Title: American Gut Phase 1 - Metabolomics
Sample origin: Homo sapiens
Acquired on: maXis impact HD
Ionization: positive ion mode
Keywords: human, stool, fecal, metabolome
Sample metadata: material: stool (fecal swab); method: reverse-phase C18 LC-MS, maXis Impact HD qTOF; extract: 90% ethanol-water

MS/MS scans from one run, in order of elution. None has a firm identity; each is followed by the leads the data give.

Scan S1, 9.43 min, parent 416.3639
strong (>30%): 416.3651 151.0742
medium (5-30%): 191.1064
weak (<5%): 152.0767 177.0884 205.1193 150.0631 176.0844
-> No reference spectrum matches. Ranked ion formulas (unconfirmed): C26H46N3O+ (38% of fragment height).

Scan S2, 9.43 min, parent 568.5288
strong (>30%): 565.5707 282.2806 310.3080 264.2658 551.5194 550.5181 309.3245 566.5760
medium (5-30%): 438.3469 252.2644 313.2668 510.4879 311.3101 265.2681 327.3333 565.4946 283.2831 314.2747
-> The ion is C35H70NO4+. This scan alone may not settle the call. Some main peaks are unassigned, so the spectrum may be mixed.

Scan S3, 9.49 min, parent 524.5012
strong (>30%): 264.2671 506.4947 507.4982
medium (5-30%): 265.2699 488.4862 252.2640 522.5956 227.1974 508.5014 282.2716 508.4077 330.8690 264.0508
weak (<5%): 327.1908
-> Likely formula C33H65NO3 ([M+H]+, ion C33H66NO3+). This scan alone may not settle the call.
Peak assignments: 264.2671 C18H34N+

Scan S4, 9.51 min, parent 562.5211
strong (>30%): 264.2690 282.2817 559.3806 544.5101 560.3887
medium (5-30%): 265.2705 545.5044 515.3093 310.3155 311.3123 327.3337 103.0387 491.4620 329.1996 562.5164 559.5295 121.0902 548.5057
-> The ion is C36H68NO3+. This scan alone may not settle the call.

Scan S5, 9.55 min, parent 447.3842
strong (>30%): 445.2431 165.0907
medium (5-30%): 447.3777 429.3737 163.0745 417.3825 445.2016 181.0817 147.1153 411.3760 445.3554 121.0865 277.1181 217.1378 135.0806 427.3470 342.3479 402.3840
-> Tentative composition C29H51O3+.

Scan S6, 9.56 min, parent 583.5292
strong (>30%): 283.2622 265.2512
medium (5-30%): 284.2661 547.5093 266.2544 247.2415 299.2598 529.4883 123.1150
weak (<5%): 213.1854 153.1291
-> Likely formula C36H70O5 ([M+H]+, ion C36H71O5+). This scan alone may not settle the call.
Chance of each structure for C36H70O5 [M+H]+: 12-(7-hydroxyoctadecanoyloxy)octadecanoic acid, CCCCCCCCCCCC(O)CCCCCC(=O)OC(CCCCCC)CCCCCCCCCCC(=O)O, p=0.34; 12-(12-hydroxyoctadecanoyloxy)octadecanoic acid, CCCCCCC(O)CCCCCCCCCCC(=O)OC(CCCCCC)CCCCCCCCCCC(=O)O, p=0.22; 4-(12-hydroxyoctadecanoyloxy)octadecanoic acid, CCCCCCCCCCCCCCC(CCC(=O)O)OC(=O)CCCCCCCCCCC(O)CCCCCC, p=0.03; something else, p=0.41
Peak assignments: 247.2415 C18H31+; 265.2512 C18H33O+; 283.2622 C18H35O2+; 547.5093 C36H67O3+ (loss of 2 H2O)

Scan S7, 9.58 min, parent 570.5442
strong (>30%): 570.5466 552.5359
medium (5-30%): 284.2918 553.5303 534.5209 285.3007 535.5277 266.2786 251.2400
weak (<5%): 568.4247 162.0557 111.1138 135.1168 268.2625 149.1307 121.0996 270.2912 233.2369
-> The ion is C35H72NO4+. This scan alone may not settle the call.

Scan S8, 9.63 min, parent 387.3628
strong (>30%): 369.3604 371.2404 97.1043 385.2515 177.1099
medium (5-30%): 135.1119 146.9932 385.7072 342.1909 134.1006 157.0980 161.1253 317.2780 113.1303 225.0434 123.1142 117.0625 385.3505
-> The ion is C27H47O+. This scan alone may not settle the call.

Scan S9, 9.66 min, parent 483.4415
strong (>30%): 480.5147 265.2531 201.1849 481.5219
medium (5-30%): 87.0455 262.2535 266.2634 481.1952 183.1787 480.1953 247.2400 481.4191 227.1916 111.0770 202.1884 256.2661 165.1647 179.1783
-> Tentative composition C30H59O4+. Some main peaks are unassigned, so the spectrum may be mixed.

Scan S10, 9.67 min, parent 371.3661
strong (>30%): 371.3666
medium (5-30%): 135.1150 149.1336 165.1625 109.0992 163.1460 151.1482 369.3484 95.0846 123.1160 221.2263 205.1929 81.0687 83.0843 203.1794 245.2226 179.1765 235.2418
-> The ion is C27H47+. This scan alone may not settle the call.

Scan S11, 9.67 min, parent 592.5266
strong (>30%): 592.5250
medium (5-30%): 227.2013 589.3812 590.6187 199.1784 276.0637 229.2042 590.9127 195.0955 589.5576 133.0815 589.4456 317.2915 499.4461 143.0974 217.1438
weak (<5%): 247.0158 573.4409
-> Tentative composition C37H70NO4+. This scan alone may not settle the call.

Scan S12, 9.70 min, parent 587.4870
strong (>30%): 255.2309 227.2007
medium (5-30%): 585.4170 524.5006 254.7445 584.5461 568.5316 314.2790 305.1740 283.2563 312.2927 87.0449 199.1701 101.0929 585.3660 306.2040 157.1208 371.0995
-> Tentative composition C34H67O7+.
Chance of each structure for C34H66O7 [M+H]+: CCCCCC(OCCCC)=C(COCOCOCC(OCCCC)=C(CCCCC)OCCCC)OCCCC, p=0.07; CCCCCCCCCC(OCC)=C(COCOCOCC(OCC)=C(CCCCCCCCC)OCC)OCC, p=0.06; something else, p=0.87
Peak assignments: 157.1208 C9H17O2+; 227.2007 C14H27O2+; 255.2309 C16H31O2+

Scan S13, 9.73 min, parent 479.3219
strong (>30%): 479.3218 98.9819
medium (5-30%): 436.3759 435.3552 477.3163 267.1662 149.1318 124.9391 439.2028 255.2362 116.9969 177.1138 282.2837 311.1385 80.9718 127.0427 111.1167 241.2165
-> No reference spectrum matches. Formula: undetermined. Fragments with one fitting formula: 149.1318 C11H17+, 111.1167 C8H15+.

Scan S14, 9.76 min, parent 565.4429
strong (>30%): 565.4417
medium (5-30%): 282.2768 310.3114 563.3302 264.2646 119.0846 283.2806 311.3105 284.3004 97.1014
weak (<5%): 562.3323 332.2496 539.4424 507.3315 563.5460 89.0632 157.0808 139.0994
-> Tentative composition C32H62NaO6+. Another ion of the same compound would help confirm this.

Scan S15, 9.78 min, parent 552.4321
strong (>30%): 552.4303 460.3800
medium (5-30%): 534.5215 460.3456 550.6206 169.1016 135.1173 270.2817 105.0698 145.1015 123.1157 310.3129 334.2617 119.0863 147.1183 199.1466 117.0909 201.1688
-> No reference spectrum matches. Formula: undetermined. Fragments with one fitting formula: 169.1016 C13H13+, 145.1015 C11H13+, 135.1173 C10H15+, 123.1157 C9H15+, 117.0909 C6H13O2+, 105.0698 C8H9+.

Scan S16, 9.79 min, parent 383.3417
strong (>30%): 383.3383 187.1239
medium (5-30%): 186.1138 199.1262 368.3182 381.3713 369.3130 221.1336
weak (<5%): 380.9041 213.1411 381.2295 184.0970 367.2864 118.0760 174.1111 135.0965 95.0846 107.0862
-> Tentative composition C26H43N2+. This scan alone may not settle the call.

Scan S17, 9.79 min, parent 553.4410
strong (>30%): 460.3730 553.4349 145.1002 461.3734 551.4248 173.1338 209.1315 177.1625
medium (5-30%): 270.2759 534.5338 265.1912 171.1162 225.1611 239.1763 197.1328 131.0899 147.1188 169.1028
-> Tentative composition C40H57O+.

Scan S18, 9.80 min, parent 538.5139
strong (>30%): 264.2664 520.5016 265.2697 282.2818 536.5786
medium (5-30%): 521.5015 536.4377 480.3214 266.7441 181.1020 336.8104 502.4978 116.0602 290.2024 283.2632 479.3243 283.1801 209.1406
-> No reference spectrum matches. Formula: undetermined. Precursor loses H2O to 520.5016.

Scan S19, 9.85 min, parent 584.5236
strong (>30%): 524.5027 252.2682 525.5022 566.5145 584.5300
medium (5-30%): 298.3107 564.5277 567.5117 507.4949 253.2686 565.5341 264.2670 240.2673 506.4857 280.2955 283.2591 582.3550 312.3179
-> Tentative composition C35H70NO5+.

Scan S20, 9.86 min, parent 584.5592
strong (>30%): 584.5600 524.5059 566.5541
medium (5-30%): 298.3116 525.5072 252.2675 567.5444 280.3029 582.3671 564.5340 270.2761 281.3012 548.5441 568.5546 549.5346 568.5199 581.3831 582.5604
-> The ion is C36H74NO4+. This scan alone may not settle the call.

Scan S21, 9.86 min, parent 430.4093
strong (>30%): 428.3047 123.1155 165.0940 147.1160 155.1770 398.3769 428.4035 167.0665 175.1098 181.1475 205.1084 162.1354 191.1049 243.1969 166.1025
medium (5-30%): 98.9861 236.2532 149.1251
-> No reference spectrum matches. Formula: undetermined. Fragments with one fitting formula: 147.1160 C11H15+, 123.1155 C9H15+.

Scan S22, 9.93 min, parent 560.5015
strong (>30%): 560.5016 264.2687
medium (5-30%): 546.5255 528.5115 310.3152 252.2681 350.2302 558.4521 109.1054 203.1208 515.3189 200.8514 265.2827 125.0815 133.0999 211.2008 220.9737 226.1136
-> Probably Cer 36:4;O2, C36H65NO3, as [M+H]+.

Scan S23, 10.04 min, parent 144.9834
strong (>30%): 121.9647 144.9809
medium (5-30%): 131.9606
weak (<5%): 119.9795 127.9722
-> Reads as inorganic or metal-containing ion.

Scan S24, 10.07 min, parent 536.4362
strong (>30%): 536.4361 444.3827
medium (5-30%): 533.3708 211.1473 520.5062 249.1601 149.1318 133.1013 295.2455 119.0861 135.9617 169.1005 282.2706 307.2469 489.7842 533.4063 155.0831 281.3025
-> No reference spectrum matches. Formula: undetermined. Fragments with one fitting formula: 169.1005 C13H13+, 149.1318 C11H17+, 133.1013 C10H13+.

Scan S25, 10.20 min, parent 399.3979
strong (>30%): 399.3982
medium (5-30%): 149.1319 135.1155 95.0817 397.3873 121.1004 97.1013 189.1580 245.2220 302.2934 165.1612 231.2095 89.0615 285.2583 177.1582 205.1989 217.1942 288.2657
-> Tentative composition C29H51+.
